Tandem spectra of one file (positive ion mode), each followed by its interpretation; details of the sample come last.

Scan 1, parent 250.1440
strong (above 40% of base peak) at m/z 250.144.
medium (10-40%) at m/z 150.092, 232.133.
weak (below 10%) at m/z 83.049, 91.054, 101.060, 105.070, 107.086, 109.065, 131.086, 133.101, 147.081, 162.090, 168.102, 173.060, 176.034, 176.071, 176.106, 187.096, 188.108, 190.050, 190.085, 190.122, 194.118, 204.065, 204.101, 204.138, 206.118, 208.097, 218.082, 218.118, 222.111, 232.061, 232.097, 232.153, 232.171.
Composition C14H20NO3+; not identified further. A better scan would help confirm this. Retention time: 244 s.
Assigned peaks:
  250.144 = C14H20NO3+ precursor
  232.133 = C14H18NO2+
  218.118 = C13H16NO2+
  208.097 = C11H14NO3+
  206.118 = C12H16NO2+
  204.138 = C13H18NO+
  194.118 = C11H16NO2+
  188.108 = C12H14NO+
  176.071 = C10H10NO2+
  173.060 = C11H9O2+
  168.102 = C9H14NO2+
  150.092 = C9H12NO+
  147.081 = C10H11O+
  133.101 = C10H13+
  131.086 = C10H11+
  109.065 = C7H9O+
  107.086 = C8H11+
  105.070 = C8H9+
  101.060 = C5H9O2+
  91.054 = C7H7+
  83.049 = C5H7O+

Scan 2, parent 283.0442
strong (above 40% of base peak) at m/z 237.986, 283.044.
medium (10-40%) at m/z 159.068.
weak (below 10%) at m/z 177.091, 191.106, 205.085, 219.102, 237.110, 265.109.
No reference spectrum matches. Tentative formulas, best first: C12H16BrN2O+ (score 0.70, explains 59%). If right, neutral C12H15BrN2O, [M+H]+. Precursor loses C2H7N to 237.986. Retention time: 246 s.

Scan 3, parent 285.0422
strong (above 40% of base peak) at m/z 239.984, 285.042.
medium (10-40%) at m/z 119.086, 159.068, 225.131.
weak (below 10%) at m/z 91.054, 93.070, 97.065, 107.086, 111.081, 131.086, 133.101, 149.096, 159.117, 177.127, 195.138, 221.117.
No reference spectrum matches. Tentative formulas, best first: C15H10ClN2O2+ (score 0.12, explains 42%). Precursor loses C2H7N to 239.984. By mass alone: 149.096 C10H13O+, 133.101 C10H13+, 131.086 C10H11+, 119.086 C9H11+, 97.065 C6H9O+, 93.070 C7H9+, 91.054 C7H7+. Retention time: 246 s.

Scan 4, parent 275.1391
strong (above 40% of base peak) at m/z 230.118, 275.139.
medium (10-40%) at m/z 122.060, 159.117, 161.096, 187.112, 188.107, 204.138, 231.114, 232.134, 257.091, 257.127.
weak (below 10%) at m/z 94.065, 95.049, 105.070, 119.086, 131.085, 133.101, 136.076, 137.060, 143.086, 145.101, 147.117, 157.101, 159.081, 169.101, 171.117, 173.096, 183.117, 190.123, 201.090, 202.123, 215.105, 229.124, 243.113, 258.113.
Best ion formula, uncertain: C15H19N2O3+. Retention time: 257 s.
Assigned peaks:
  275.139 = C15H19N2O3+ precursor
  258.113 = C15H16NO3+
  243.113 = C14H15N2O2+
  232.134 = C14H18NO2+
  231.114 = C13H15N2O2+
  230.118 = C14H16NO2+
  204.138 = C13H18NO+
  202.123 = C13H16NO+
  201.090 = C13H13O2+
  190.123 = C12H16NO+
  188.107 = C12H14NO+
  187.112 = C13H15O+
  183.117 = C14H15+
  173.096 = C12H13O+
  171.117 = C13H15+
  169.101 = C13H13+
  161.096 = C11H13O+
  159.117 = C12H15+
  159.081 = C11H11O+
  157.101 = C12H13+
  147.117 = C11H15+
  145.101 = C11H13+
  143.086 = C11H11+
  137.060 = C8H9O2+
  136.076 = C8H10NO+
  133.101 = C10H13+
  131.085 = C10H11+
  122.060 = C7H8NO+
  119.086 = C9H11+
  105.070 = C8H9+
  95.049 = C6H7O+
  94.065 = C6H8N+

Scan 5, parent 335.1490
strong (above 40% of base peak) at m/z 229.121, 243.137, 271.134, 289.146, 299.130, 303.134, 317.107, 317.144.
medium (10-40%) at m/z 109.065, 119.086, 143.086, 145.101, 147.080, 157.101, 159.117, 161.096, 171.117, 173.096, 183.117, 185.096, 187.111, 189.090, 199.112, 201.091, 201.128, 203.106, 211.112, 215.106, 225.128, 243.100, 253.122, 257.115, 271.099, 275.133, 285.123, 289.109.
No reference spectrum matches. Formula: undetermined. Precursor loses CH2O2 + H2O to 271.134, C6H10O4 to 189.090, C6H10O5 to 173.096, C6H8O6 to 159.117. By mass alone: 171.117 C13H15+, 159.117 C12H15+, 157.101 C12H13+, 145.101 C11H13+, 143.086 C11H11+, 119.086 C9H11+, 109.065 C7H9O+. Retention time: 259 s.

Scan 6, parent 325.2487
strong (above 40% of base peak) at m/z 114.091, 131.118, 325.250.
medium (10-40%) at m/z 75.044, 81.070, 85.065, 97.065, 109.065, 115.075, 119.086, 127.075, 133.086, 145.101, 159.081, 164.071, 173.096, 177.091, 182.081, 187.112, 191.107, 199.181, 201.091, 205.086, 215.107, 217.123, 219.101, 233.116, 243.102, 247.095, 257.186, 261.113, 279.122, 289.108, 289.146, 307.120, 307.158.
Best ion formula, uncertain: C18H33N2O3+. Retention time: 263 s.
Assigned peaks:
  325.250 = C18H33N2O3+ precursor
  257.186 = C13H25N2O3+
  199.181 = C11H23N2O+
  182.081 = C9H12NO3+
  177.091 = C11H13O2+
  173.096 = C12H13O+
  164.071 = C9H10NO2+
  159.081 = C11H11O+
  145.101 = C11H13+
  131.118 = C6H15N2O+
  127.075 = C7H11O2+
  119.086 = C9H11+
  115.075 = C6H11O2+
  114.091 = C6H12NO+
  109.065 = C7H9O+
  97.065 = C6H9O+
  85.065 = C5H9O+
  81.070 = C6H9+
  75.044 = C3H7O2+

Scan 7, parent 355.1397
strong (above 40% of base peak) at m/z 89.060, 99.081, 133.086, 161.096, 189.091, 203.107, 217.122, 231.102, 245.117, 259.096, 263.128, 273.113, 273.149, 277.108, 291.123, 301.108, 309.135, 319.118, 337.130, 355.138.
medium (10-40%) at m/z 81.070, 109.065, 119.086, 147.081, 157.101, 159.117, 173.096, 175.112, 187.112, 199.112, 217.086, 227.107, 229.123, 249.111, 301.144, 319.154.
Ion C17H23O8+, likely [M+H]+ of C17H22O8; structure open. Retention time: 269 s.
Assigned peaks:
  355.138 = C17H23O8+ precursor
  319.118 = C17H19O6+
  301.108 = C17H17O5+
  291.123 = C16H19O5+
  277.108 = C15H17O5+
  273.113 = C16H17O4+
  263.128 = C15H19O4+
  259.096 = C15H15O4+
  245.117 = C15H17O3+
  231.102 = C14H15O3+
  229.123 = C15H17O2+
  227.107 = C15H15O2+
  217.122 = C14H17O2+
  217.086 = C13H13O3+
  203.107 = C13H15O2+
  199.112 = C14H15O+
  189.091 = C12H13O2+
  187.112 = C13H15O+
  175.112 = C12H15O+
  173.096 = C12H13O+
  161.096 = C11H13O+
  159.117 = C12H15+
  157.101 = C12H13+
  147.081 = C10H11O+
  133.086 = C6H13O3+
  119.086 = C9H11+
  109.065 = C7H9O+
  99.081 = C6H11O+
  89.060 = C4H9O2+
  81.070 = C6H9+

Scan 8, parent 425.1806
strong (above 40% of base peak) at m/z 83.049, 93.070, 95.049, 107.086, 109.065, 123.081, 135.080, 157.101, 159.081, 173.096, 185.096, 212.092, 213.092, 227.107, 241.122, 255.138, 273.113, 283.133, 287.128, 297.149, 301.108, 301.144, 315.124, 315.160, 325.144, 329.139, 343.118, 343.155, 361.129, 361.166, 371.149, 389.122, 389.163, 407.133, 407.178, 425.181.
Best ion formula, uncertain: C21H29O9+. Retention time: 296 s.
Assigned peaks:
  425.181 = C21H29O9+ precursor
  371.149 = C21H23O6+
  361.166 = C20H25O6+
  361.129 = C19H21O7+
  343.155 = C20H23O5+
  343.118 = C19H19O6+
  329.139 = C19H21O5+
  325.144 = C20H21O4+
  315.160 = C19H23O4+
  315.124 = C18H19O5+
  301.144 = C18H21O4+
  297.149 = C19H21O3+
  287.128 = C17H19O4+
  283.133 = C18H19O3+
  273.113 = C16H17O4+
  255.138 = C17H19O2+
  241.122 = C16H17O2+
  227.107 = C15H15O2+
  213.092 = C14H13O2+
  185.096 = C13H13O+
  173.096 = C12H13O+
  159.081 = C11H11O+
  157.101 = C12H13+
  135.080 = C9H11O+
  123.081 = C8H11O+
  109.065 = C7H9O+
  107.086 = C8H11+
  95.049 = C6H7O+
  93.070 = C7H9+
  83.049 = C5H7O+

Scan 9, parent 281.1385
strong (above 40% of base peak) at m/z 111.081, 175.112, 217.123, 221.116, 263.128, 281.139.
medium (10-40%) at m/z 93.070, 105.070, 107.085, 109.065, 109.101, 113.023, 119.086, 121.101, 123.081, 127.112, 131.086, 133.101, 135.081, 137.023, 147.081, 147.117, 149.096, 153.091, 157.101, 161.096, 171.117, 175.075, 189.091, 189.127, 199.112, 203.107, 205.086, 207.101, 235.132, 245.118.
Ion C15H21O5+, likely [M+H]+ of C15H20O5; structure open. Retention time: 313 s.
Assigned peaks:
  281.139 = C15H21O5+ precursor
  263.128 = C15H19O4+
  245.118 = C15H17O3+
  235.132 = C14H19O3+
  217.123 = C14H17O2+
  207.101 = C12H15O3+
  205.086 = C12H13O3+
  203.107 = C13H15O2+
  199.112 = C14H15O+
  189.127 = C13H17O+
  189.091 = C12H13O2+
  175.112 = C12H15O+
  175.075 = C11H11O2+
  171.117 = C13H15+
  161.096 = C11H13O+
  157.101 = C12H13+
  153.091 = C9H13O2+
  149.096 = C10H13O+
  147.117 = C11H15+
  147.081 = C10H11O+
  137.023 = C7H5O3+
  135.081 = C9H11O+
  133.101 = C10H13+
  131.086 = C10H11+
  127.112 = C8H15O+
  123.081 = C8H11O+
  121.101 = C9H13+
  119.086 = C9H11+
  113.023 = C5H5O3+
  111.081 = C7H11O+
  109.101 = C8H13+
  109.065 = C7H9O+
  107.085 = C8H11+
  105.070 = C8H9+
  93.070 = C7H9+

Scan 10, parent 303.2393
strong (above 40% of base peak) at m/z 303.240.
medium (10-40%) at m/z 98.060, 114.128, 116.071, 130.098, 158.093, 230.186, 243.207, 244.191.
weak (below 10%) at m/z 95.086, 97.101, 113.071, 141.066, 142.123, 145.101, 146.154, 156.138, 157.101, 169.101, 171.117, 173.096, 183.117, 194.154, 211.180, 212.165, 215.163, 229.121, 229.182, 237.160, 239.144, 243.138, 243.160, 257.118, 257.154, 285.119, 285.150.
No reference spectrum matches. Tentative formulas, best first: C14H31N4O3+ (score 0.27, explains 89%). By mass alone: 158.093 C6H12N3O2+, 156.138 C9H18NO+, 146.154 C8H20NO+, 142.123 C8H16NO+, 130.098 C5H12N3O+, 116.071 C5H10NO2+, 114.128 C7H16N+, 113.071 C5H9N2O+, 98.060 C5H8NO+, 97.101 C7H13+. Retention time: 318 s.

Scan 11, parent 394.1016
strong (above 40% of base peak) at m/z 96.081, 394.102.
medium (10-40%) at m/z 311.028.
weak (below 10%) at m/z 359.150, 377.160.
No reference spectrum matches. Tentative formulas, best first: C19H25BrNO3+ (score 0.11, explains 52%). By mass alone: 96.081 C6H10N+. Retention time: 344 s.

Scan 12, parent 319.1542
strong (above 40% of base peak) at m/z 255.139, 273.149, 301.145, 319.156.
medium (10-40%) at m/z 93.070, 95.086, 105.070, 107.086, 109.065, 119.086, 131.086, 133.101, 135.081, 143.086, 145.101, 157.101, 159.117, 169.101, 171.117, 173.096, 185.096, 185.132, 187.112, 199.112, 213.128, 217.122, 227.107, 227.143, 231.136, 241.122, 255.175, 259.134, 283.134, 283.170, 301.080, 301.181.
Composition C18H23O5+; not identified further. Retention time: 350 s.
Assigned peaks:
  319.156 = C18H23O5+ precursor
  283.134 = C18H19O3+
  273.149 = C17H21O3+
  255.139 = C17H19O2+
  241.122 = C16H17O2+
  227.143 = C16H19O+
  227.107 = C15H15O2+
  217.122 = C14H17O2+
  213.128 = C15H17O+
  199.112 = C14H15O+
  187.112 = C13H15O+
  185.132 = C14H17+
  185.096 = C13H13O+
  173.096 = C12H13O+
  171.117 = C13H15+
  169.101 = C13H13+
  159.117 = C12H15+
  157.101 = C12H13+
  145.101 = C11H13+
  143.086 = C11H11+
  135.081 = C9H11O+
  133.101 = C10H13+
  131.086 = C10H11+
  119.086 = C9H11+
  109.065 = C7H9O+
  107.086 = C8H11+
  105.070 = C8H9+
  95.086 = C7H11+
  93.070 = C7H9+

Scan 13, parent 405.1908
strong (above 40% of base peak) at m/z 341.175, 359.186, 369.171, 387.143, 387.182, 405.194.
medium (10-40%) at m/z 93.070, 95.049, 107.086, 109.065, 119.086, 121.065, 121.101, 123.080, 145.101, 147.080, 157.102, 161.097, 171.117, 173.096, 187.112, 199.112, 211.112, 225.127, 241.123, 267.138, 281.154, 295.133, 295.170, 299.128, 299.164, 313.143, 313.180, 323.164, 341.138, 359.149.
Ion C22H29O7+, likely [M+H]+ of C22H28O7; structure open. Retention time: 357 s.
Assigned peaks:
  405.194 = C22H29O7+ precursor
  387.182 = C22H27O6+
  369.171 = C22H25O5+
  359.186 = C21H27O5+
  359.149 = C20H23O6+
  341.175 = C21H25O4+
  341.138 = C20H21O5+
  323.164 = C21H23O3+
  313.180 = C20H25O3+
  313.143 = C19H21O4+
  299.164 = C19H23O3+
  299.128 = C18H19O4+
  295.170 = C20H23O2+
  295.133 = C19H19O3+
  281.154 = C19H21O2+
  267.138 = C18H19O2+
  241.123 = C16H17O2+
  225.127 = C16H17O+
  211.112 = C15H15O+
  199.112 = C14H15O+
  187.112 = C13H15O+
  173.096 = C12H13O+
  171.117 = C13H15+
  161.097 = C11H13O+
  157.102 = C12H13+
  147.080 = C10H11O+
  145.101 = C11H13+
  123.080 = C8H11O+
  121.101 = C9H13+
  121.065 = C8H9O+
  119.086 = C9H11+
  109.065 = C7H9O+
  107.086 = C8H11+
  95.049 = C6H7O+
  93.070 = C7H9+

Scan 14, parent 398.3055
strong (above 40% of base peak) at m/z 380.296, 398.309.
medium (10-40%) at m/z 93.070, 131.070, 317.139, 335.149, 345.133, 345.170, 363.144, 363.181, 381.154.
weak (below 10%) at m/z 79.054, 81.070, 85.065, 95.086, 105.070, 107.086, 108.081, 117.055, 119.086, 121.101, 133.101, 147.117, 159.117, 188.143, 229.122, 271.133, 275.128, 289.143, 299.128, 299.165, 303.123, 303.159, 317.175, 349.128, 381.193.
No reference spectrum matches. Tentative formulas, best first: C26H40NO2+ (score 0.77, explains 35%). If right, neutral C26H39NO2, [M+H]+. Under C26H40NO2+: fragment formulas: 380.296 C26H38NO+, 229.122 C15H17O2+, 188.143 C13H18N+, 159.117 C12H15+, 147.117 C11H15+, 133.101 C10H13+, 121.101 C9H13+, 119.086 C9H11+, 108.081 C7H10N+, 107.086 C8H11+, 105.070 C8H9+, 95.086 C7H11+, 93.070 C7H9+, 85.065 C5H9O+, 81.070 C6H9+, 79.054 C6H7+. Precursor loses H2O to 380.296. Retention time: 359 s.

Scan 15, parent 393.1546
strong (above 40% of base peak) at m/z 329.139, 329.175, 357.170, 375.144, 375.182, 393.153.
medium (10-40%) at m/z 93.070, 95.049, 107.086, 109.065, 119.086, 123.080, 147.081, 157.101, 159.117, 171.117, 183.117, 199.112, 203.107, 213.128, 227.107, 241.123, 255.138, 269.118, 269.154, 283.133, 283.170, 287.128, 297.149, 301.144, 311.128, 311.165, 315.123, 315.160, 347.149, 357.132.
Ion C20H25O8+, likely [M+H]+ of C20H24O8; structure open. Retention time: 363 s.
Assigned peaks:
  393.153 = C20H25O8+ precursor
  375.144 = C20H23O7+
  357.132 = C20H21O6+
  347.149 = C19H23O6+
  329.139 = C19H21O5+
  315.160 = C19H23O4+
  315.123 = C18H19O5+
  311.128 = C19H19O4+
  301.144 = C18H21O4+
  297.149 = C19H21O3+
  287.128 = C17H19O4+
  283.133 = C18H19O3+
  269.154 = C18H21O2+
  269.118 = C17H17O3+
  255.138 = C17H19O2+
  241.123 = C16H17O2+
  227.107 = C15H15O2+
  213.128 = C15H17O+
  203.107 = C13H15O2+
  199.112 = C14H15O+
  183.117 = C14H15+
  171.117 = C13H15+
  159.117 = C12H15+
  157.101 = C12H13+
  147.081 = C10H11O+
  123.080 = C8H11O+
  119.086 = C9H11+
  109.065 = C7H9O+
  107.086 = C8H11+
  95.049 = C6H7O+
  93.070 = C7H9+

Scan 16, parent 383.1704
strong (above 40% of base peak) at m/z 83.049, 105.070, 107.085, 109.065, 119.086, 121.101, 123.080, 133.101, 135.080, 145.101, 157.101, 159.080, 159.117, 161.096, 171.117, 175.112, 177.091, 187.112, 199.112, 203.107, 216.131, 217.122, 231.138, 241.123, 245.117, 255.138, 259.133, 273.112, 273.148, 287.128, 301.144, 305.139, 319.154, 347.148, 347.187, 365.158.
Ion C19H27O8+, likely [M+H]+ of C19H26O8; structure open. Retention time: 373 s.
Assigned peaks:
  347.148 = C19H23O6+
  319.154 = C18H23O5+
  305.139 = C17H21O5+
  301.144 = C18H21O4+
  287.128 = C17H19O4+
  273.148 = C17H21O3+
  273.112 = C16H17O4+
  259.133 = C16H19O3+
  255.138 = C17H19O2+
  245.117 = C15H17O3+
  241.123 = C16H17O2+
  231.138 = C15H19O2+
  217.122 = C14H17O2+
  203.107 = C13H15O2+
  199.112 = C14H15O+
  187.112 = C13H15O+
  177.091 = C11H13O2+
  175.112 = C12H15O+
  171.117 = C13H15+
  161.096 = C11H13O+
  159.117 = C12H15+
  159.080 = C11H11O+
  157.101 = C12H13+
  145.101 = C11H13+
  135.080 = C9H11O+
  133.101 = C10H13+
  123.080 = C8H11O+
  121.101 = C9H13+
  119.086 = C9H11+
  109.065 = C7H9O+
  107.085 = C8H11+
  105.070 = C8H9+
  83.049 = C5H7O+

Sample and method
Source given for the study: environmental samples
MS platform: Q Exactive
Preparation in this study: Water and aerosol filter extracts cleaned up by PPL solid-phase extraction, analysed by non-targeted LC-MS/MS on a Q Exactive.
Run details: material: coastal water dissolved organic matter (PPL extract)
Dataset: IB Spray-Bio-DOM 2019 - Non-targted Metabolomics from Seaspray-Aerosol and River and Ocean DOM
